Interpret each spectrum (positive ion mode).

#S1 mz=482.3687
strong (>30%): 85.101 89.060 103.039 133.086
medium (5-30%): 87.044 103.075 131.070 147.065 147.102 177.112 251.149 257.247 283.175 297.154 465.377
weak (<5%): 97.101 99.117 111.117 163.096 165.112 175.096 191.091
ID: Ion C24H52NO8+, likely [M+NH4]+ of C24H48O8; structure open. (p = 0.80). tR 649 s.
Structure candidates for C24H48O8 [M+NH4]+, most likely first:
  3,6,9,12,15,18-Hexaoxatriacontanoic acid, CCCCCCCCCCCCOCCOCCOCCOCCOCCOCC(=O)O: 24%
  not listed: 76%
Peaks:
  297.154: C12H25O8+ (loss of C12H27N)
  283.175: C12H27O7+ (loss of C12H25NO)
  257.247: C16H33O2+
  251.149: C11H23O6+
  191.091: C8H15O5+
  177.112: C8H17O4+
  175.096: C8H15O4+
  165.112: C7H17O4+
  163.096: C7H15O4+
  147.102: C7H15O3+
  147.065: C6H11O4+
  133.086: C6H13O3+
  131.070: C6H11O3+
  111.117: C8H15+
  103.075: C5H11O2+
  103.039: C4H7O3+
  99.117: C7H15+
  97.101: C7H13+
  89.060: C4H9O2+
  87.044: C4H7O2+
  85.101: C6H13+

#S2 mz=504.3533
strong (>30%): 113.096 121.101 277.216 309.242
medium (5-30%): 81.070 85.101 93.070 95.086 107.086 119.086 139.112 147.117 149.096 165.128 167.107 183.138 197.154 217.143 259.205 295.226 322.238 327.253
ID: Ion C26H50NO8+, likely [M+NH4]+ of C26H46O8; structure open. (p = 0.87). tR 626 s.
Peaks:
  327.253: C19H35O4+ (loss of C7H15NO4)
  309.242: C19H33O3+ (loss of C7H17NO5)
  295.226: C18H31O3+
  277.216: C18H29O2+
  217.143: C11H21O4+
  197.154: C12H21O2+
  183.138: C11H19O2+
  167.107: C10H15O2+
  165.128: C11H17O+
  149.096: C10H13O+
  147.117: C11H15+
  139.112: C9H15O+
  121.101: C9H13+
  119.086: C9H11+
  113.096: C7H13O+
  107.086: C8H11+
  95.086: C7H11+
  93.070: C7H9+
  85.101: C6H13+
  81.070: C6H9+

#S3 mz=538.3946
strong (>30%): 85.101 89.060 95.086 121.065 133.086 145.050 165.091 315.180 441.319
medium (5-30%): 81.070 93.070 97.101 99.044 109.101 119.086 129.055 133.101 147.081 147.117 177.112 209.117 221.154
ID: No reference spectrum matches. Formula: undetermined. By mass alone: 165.091 C10H13O2+, 147.117 C11H15+, 145.050 C6H9O4+, 133.101 C10H13+, 133.086 C6H13O3+, 129.055 C6H9O3+, 121.065 C8H9O+, 119.086 C9H11+, 109.101 C8H13+, 99.044 C5H7O2+, 97.101 C7H13+, 95.086 C7H11+, 93.070 C7H9+, 89.060 C4H9O2+, 85.101 C6H13+, 81.070 C6H9+. Often a marker: 133.086 (polyethylene glycol unit), 89.060 (polyethylene glycol unit); isomers are possible. tR 665 s.

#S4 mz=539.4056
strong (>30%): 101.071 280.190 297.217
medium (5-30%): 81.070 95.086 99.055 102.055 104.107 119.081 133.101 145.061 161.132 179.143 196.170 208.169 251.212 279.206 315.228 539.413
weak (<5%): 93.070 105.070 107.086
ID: Ion C30H55N2O6+, likely [M+H]+ of C30H54N2O6; structure open. (p = 0.85). tR 632 s.
Peaks:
  315.228: C16H31N2O4+
  297.217: C16H29N2O3+
  280.190: C16H26NO3+
  279.206: C16H27N2O2+
  251.212: C15H27N2O+
  208.169: C13H22NO+
  196.170: C12H22NO+
  179.143: C12H19O+
  161.132: C12H17+
  145.061: C5H9N2O3+
  133.101: C10H13+
  119.081: C4H11N2O2+
  107.086: C8H11+
  105.070: C8H9+
  104.107: C5H14NO+
  102.055: C4H8NO2+
  101.071: C4H9N2O+
  99.055: C4H7N2O+
  95.086: C7H11+
  93.070: C7H9+
  81.070: C6H9+

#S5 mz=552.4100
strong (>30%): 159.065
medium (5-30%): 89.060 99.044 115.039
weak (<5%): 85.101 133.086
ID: Ion C28H58NO9+, likely [M+NH4]+ of C28H54O9; structure open. Class: Carboxylic acids and derivatives. (p = 0.90). tR 680 s.
Structure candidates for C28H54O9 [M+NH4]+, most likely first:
  CCCCCCCCCCCCCOCCOCCOCCOCCOCCOC(=O)CCC(=O)OC (in silico): 14%
  CCCCCCCCCCCCCOCCOCCOCCOCCOCCOC(=O)CCCC(=O)O (in silico): 3%
  not listed: 83%
Peaks:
  159.065: C7H11O4+
  115.039: C5H7O3+
  99.044: C5H7O2+
  89.060: C4H9O2+
  85.101: C6H13+

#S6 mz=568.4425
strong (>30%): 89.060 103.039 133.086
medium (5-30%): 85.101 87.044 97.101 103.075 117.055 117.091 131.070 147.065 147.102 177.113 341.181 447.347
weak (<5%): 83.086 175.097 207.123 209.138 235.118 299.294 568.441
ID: [M+NH4]+ of C29H58O9; a weak lead is CCCCCCCCCCCCCCCOCCOCCOCCOCCOCCOCCOCC(=O)O or something close to it. Class: Carboxylic acids and derivatives. (p = 0.69). tR 684 s.
Structure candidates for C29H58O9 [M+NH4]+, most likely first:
  CCCCCCCCCCCCCCCOCCOCCOCCOCCOCCOCCOCC(=O)O: 69%
  not listed: 31%
Peaks:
  568.441: C29H62NO9+ precursor
  341.181: C14H29O9+
  299.294: C19H39O2+
  235.118: C10H19O6+
  209.138: C9H21O5+
  207.123: C9H19O5+
  177.113: C8H17O4+
  175.097: C8H15O4+
  147.102: C7H15O3+
  147.065: C6H11O4+
  133.086: C6H13O3+
  131.070: C6H11O3+
  117.091: C6H13O2+
  117.055: C5H9O3+
  103.075: C5H11O2+
  103.039: C4H7O3+
  97.101: C7H13+
  89.060: C4H9O2+
  87.044: C4H7O2+
  85.101: C6H13+

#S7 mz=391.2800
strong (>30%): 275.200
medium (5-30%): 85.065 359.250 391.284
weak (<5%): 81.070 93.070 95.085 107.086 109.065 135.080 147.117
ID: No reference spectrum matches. Ranked ion formulas (unconfirmed): C19H39N2O6+ (82% of fragment height). By mass alone: 85.065 C5H9O+. tR 685 s.

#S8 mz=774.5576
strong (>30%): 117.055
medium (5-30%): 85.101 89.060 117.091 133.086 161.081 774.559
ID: [M+NH4]+ of C38H76O14; a weak lead is CCCCCCCCCCCCCOCCOCCOCCOCCOCCOCCOCCOCCOCCOCCOCCOCC(=O)OC or something close to it. Class: Carboxylic acids and derivatives. (p = 0.55). tR 672 s.
Structure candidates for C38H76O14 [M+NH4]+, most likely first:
  CCCCCCCCCCCCCOCCOCCOCCOCCOCCOCCOCCOCCOCCOCCOCCOCC(=O)OC: 55%
  not listed: 45%
Peaks:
  774.559: C38H80NO14+ precursor
  161.081: C7H13O4+
  133.086: C6H13O3+
  117.091: C6H13O2+
  117.055: C5H9O3+
  89.060: C4H9O2+
  85.101: C6H13+

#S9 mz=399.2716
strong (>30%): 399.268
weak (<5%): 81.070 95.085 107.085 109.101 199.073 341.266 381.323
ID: Ion formula probably C20H40NaO6+. (p = 0.51). tR 651 s.
Peaks:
  399.268: C20H40NaO6+ precursor
  341.266: C18H38NaO4+ (loss of C2H2O2)
  109.101: C8H13+
  107.085: C8H11+
  95.085: C7H11+
  81.070: C6H9+

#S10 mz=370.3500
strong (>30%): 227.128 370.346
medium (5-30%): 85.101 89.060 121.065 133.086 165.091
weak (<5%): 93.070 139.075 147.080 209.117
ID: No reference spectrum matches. Formula: undetermined. By mass alone: 165.091 C10H13O2+, 139.075 C8H11O2+, 133.086 C6H13O3+, 121.065 C8H9O+, 93.070 C7H9+, 89.060 C4H9O2+, 85.101 C6H13+. Often a marker: 133.086 (polyethylene glycol unit), 89.060 (polyethylene glycol unit); isomers are possible. tR 646 s.

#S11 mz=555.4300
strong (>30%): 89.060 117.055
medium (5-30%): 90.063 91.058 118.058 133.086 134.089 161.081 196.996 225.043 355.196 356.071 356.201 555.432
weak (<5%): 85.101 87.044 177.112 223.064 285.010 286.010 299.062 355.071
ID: Ion C28H60NO9+, likely [M+NH4]+ of C28H56O9; structure open. Class: Carboxylic acids and derivatives. What was isolated is the M+1 isotope of that ion. (p = 0.92). tR 674 s.

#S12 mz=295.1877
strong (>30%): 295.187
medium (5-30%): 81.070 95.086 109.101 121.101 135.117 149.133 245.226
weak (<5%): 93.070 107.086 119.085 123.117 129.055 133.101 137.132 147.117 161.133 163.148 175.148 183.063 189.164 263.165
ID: Ion C15H28NaO4+, likely [M+Na]+ of C15H28O4; structure open. Another ion of the same compound would help confirm this. (p = 0.91). tR 643 s.
Peaks:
  295.187: C15H28NaO4+ precursor
  189.164: C14H21+ (loss of CH7NaO4)
  183.063: C7H12NaO4+ (loss of C8H16)
  175.148: C13H19+ (loss of C2H9NaO4)
  163.148: C12H19+ (loss of C3H9NaO4)
  161.133: C12H17+ (loss of C3H11NaO4)
  149.133: C11H17+ (loss of C4H11NaO4)
  147.117: C11H15+ (loss of C4H13NaO4)
  137.132: C10H17+ (loss of C5H11NaO4)
  135.117: C10H15+ (loss of C5H13NaO4)
  133.101: C10H13+ (loss of C5H15NaO4)
  129.055: C6H9O3+ (loss of C9H19NaO)
  123.117: C9H15+ (loss of C6H13NaO4)
  121.101: C9H13+ (loss of C6H15NaO4)
  119.085: C9H11+ (loss of C6H17NaO4)
  109.101: C8H13+ (loss of C7H15NaO4)
  107.086: C8H11+ (loss of C7H17NaO4)
  95.086: C7H11+
  93.070: C7H9+
  81.070: C6H9+

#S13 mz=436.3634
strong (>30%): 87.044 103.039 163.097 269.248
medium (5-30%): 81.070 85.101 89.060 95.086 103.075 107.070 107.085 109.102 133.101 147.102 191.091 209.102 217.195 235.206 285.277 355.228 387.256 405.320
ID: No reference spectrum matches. Formula: undetermined. By mass alone: 147.102 C7H15O3+, 133.101 C10H13+, 107.085 C8H11+, 107.070 C4H11O3+, 103.075 C5H11O2+, 103.039 C4H7O3+, 95.086 C7H11+, 89.060 C4H9O2+, 87.044 C4H7O2+, 85.101 C6H13+, 81.070 C6H9+. Often a marker: 89.060 (polyethylene glycol unit); isomers are possible. tR 672 s.

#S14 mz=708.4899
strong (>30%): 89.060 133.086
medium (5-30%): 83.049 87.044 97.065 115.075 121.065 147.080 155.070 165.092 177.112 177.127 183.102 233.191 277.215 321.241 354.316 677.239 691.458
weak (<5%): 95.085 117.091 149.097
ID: [M+NH4]+ of C36H66O12; best candidate, uncertain: Octoxynol-11, CC(C)(C)CC(C)(C)c1ccc(OCCOCCOCCOCCOCCOCCOCCOCCOCCOCCOCCO)cc1. (p = 0.54). tR 621 s.
Structure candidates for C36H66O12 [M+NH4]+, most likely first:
  Octoxynol-11, CC(C)(C)CC(C)(C)c1ccc(OCCOCCOCCOCCOCCOCCOCCOCCOCCOCCOCCO)cc1: 54%
  CCCCCCCCc1ccc(OCCOCCOCCOCCOCCOCCOCCOCCOCCOCCOCCO)cc1: 8%
  not listed: 38%
Peaks:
  354.316: C25H40N+
  233.191: C16H25O+
  183.102: C10H15O3+
  177.127: C12H17O+
  177.112: C8H17O4+
  165.092: C10H13O2+
  155.070: C8H11O3+
  149.097: C10H13O+
  147.080: C10H11O+
  133.086: C6H13O3+
  121.065: C8H9O+
  117.091: C6H13O2+
  115.075: C6H11O2+
  97.065: C6H9O+
  95.085: C7H11+
  89.060: C4H9O2+
  87.044: C4H7O2+
  83.049: C5H7O+

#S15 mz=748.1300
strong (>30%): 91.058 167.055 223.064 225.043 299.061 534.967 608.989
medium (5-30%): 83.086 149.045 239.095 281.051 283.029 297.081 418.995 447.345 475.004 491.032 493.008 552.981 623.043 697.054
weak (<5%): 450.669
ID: Likely siloxane background ion. (p = 0.95). tR 696 s.

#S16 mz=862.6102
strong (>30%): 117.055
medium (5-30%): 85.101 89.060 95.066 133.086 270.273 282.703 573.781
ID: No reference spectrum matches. Formula: undetermined. By mass alone: 133.086 C6H13O3+, 117.055 C5H9O3+, 89.060 C4H9O2+, 85.101 C6H13+. Often a marker: 89.060 (polyethylene glycol unit); isomers are possible. tR 671 s.

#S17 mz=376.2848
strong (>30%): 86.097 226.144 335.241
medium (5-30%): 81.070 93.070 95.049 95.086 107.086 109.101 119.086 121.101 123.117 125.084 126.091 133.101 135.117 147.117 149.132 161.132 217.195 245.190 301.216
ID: Ion C23H38NO3+, likely [M+H]+ of C23H37NO3; structure open. (p = 0.83). tR 657 s.
Peaks:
  301.216: C20H29O2+ (loss of C3H9NO)
  245.190: C17H25O+ (loss of C6H13NO2)
  226.144: C12H20NO3+ (loss of C11H18)
  217.195: C16H25+ (loss of C7H13NO3)
  161.132: C12H17+
  149.132: C11H17+
  147.117: C11H15+
  135.117: C10H15+
  133.101: C10H13+
  126.091: C7H12NO+
  123.117: C9H15+
  121.101: C9H13+
  119.086: C9H11+
  109.101: C8H13+
  107.086: C8H11+
  95.086: C7H11+
  95.049: C6H7O+
  93.070: C7H9+
  86.097: C5H12N+
  81.070: C6H9+

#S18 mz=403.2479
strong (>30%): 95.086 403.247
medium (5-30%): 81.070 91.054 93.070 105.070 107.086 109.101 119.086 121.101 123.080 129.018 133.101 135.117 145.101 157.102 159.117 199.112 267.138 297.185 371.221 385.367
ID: Ion formula probably C24H35O5+. (p = 0.85). tR 630 s.
Peaks:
  403.247: C24H35O5+ precursor
  297.185: C20H25O2+ (loss of C4H10O3)
  199.112: C14H15O+
  159.117: C12H15+
  157.102: C12H13+
  145.101: C11H13+
  135.117: C10H15+
  133.101: C10H13+
  129.018: C5H5O4+
  123.080: C8H11O+
  121.101: C9H13+
  119.086: C9H11+
  109.101: C8H13+
  107.086: C8H11+
  105.070: C8H9+
  95.086: C7H11+
  93.070: C7H9+
  91.054: C7H7+
  81.070: C6H9+

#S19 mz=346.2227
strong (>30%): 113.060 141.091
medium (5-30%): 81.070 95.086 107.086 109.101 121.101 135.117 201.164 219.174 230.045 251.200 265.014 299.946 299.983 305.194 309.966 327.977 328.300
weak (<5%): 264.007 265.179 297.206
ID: Ion formula probably C17H32NO6+. (p = 0.75). tR 616 s.
Peaks:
  265.179: C16H25O3+ (loss of CH7NO3)
  251.200: C16H27O2+ (loss of CH5NO4)
  219.174: C15H23O+ (loss of C2H9NO5)
  201.164: C15H21+ (loss of C2H11NO6)
  141.091: C8H13O2+
  135.117: C10H15+
  121.101: C9H13+
  113.060: C6H9O2+
  109.101: C8H13+
  107.086: C8H11+
  95.086: C7H11+
  81.070: C6H9+

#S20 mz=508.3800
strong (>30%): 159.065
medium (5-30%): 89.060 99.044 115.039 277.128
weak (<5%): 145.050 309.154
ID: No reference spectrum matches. Formula: undetermined. By mass alone: 159.065 C7H11O4+, 115.039 C5H7O3+, 99.044 C5H7O2+, 89.060 C4H9O2+. tR 680 s.

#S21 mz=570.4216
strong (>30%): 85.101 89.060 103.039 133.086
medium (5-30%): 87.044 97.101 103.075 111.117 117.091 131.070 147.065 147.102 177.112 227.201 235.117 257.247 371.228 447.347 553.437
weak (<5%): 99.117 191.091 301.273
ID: [M+NH4]+ of C28H56O10; a weak lead is CCCCCCCCCCCCOCCOCCOCCOCCOCCOCCOCCOCC(=O)O or something close to it. Class: Carboxylic acids and derivatives. (p = 0.54). tR 648 s.
Structure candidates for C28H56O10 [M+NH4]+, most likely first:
  CCCCCCCCCCCCOCCOCCOCCOCCOCCOCCOCCOCC(=O)O: 54%
  not listed: 46%
Peaks:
  371.228: C16H35O9+ (loss of C12H25NO)
  301.273: C18H37O3+
  257.247: C16H33O2+
  235.117: C10H19O6+
  227.201: C14H27O2+
  177.112: C8H17O4+
  147.102: C7H15O3+
  147.065: C6H11O4+
  133.086: C6H13O3+
  131.070: C6H11O3+
  117.091: C6H13O2+
  111.117: C8H15+
  103.075: C5H11O2+
  103.039: C4H7O3+
  99.117: C7H15+
  97.101: C7H13+
  89.060: C4H9O2+
  87.044: C4H7O2+
  85.101: C6H13+

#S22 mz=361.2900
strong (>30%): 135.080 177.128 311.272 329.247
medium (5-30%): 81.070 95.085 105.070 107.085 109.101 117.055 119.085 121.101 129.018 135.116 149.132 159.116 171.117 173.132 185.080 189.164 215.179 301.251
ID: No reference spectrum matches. Formula: undetermined. By mass alone: 171.117 C13H15+, 149.132 C11H17+, 135.080 C9H11O+, 121.101 C9H13+, 119.085 C9H11+, 117.055 C5H9O3+, 109.101 C8H13+, 107.085 C8H11+, 105.070 C8H9+, 95.085 C7H11+, 81.070 C6H9+. tR 684 s.

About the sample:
Source given for the study: environmental samples
Mass spectrometer: Q Exactive
Run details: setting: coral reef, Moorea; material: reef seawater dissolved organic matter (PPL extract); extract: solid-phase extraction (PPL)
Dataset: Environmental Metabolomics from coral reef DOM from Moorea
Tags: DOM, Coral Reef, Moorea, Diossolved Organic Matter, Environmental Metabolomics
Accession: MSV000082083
